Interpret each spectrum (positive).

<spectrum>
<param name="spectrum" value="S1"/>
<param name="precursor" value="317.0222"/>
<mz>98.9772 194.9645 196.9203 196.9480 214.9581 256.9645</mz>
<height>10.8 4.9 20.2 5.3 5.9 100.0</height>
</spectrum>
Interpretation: Reads as inorganic or metal-containing ion. Confidence 0.80. It comes off at 0.1 min.

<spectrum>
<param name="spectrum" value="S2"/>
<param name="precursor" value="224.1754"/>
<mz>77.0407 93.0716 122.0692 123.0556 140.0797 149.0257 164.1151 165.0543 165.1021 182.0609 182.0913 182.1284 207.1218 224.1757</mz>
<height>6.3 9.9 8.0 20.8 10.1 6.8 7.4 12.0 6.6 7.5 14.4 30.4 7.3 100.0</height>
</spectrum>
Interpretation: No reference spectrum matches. Formula: undetermined. Neutral losses: C3H6 to 182.1284, C3H9N to 165.1021. It comes off at 0.2 min.

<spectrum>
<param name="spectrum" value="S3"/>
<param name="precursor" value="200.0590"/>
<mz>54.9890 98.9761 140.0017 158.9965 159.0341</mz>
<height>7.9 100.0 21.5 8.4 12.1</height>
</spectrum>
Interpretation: Probably not a sample metabolite as such: calcium adduct ion, CaC7H14NO3+. Confidence 0.58. It comes off at 0.1 min.

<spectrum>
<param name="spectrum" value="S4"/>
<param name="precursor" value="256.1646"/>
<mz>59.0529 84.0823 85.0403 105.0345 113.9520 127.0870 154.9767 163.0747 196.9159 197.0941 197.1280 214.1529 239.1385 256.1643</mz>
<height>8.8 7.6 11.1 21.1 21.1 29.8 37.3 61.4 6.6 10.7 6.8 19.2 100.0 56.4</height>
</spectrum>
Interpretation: Ion formula probably C12H22N3O3+. Confidence 0.87. It comes off at 0.2 min.
Fragment ions: 84.0823 = C5H10N+; 85.0403 = C3H5N2O+; 105.0345 = C7H5O+; 127.0870 = C6H11N2O+; 163.0747 = C10H11O2+ loss of C2H11N3O; 197.0941 = C9H13N2O3+ loss of C3H9N; 197.1280 = C10H17N2O2+ loss of C2H5NO; 239.1385 = C12H19N2O3+ loss of NH3; 256.1643 = C12H22N3O3+ precursor

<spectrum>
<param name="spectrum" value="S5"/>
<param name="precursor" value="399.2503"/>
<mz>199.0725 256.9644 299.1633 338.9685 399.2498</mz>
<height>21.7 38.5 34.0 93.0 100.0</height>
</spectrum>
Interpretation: Ion formula probably C18H40O7P+. It comes off at 0.2 min.

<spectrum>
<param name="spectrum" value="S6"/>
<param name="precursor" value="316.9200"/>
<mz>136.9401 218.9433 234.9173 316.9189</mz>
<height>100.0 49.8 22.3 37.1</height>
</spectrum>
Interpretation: Probably not a sample metabolite as such: salt cluster ion, C4H9O8PNaK2+. Confidence 0.97. It comes off at 0.4 min.

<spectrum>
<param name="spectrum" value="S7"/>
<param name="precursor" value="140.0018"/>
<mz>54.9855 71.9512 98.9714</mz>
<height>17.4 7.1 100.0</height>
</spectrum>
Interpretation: Reads as inorganic or metal-containing ion. Confidence 0.80. It comes off at 0.1 min.

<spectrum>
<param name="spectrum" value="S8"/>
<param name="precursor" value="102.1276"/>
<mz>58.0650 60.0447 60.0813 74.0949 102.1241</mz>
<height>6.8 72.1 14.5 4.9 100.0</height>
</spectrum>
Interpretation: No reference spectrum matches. Formula: undetermined. Neutral losses: C3H6 to 60.0813. Low-mass fragments fit 60.0813 C3H10N+, 58.0650 C3H8N+. It comes off at 0.1 min.

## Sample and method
Source: Homo sapiens
Study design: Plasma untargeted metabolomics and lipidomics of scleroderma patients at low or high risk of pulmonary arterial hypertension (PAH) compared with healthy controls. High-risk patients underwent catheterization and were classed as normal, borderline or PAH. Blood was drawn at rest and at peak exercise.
Material: plasma
Clinical group: healthy control
Treatment: peak exercise
Method: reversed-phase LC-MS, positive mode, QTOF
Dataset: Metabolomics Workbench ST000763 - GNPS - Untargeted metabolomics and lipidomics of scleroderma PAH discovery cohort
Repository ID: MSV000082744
